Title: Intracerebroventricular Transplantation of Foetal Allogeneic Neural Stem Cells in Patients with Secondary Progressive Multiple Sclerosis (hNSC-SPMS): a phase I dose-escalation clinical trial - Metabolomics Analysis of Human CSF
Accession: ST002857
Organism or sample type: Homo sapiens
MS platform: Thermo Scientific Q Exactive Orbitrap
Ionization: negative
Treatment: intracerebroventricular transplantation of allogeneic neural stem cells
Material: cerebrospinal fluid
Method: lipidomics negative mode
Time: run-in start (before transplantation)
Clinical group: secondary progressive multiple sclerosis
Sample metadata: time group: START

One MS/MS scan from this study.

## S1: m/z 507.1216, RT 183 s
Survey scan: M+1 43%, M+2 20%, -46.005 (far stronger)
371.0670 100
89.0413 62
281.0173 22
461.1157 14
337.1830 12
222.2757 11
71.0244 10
Precursor loses CH2O2 to 461.1157. By mass alone: 71.0244 C2H3N2O-. No confident formula. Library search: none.
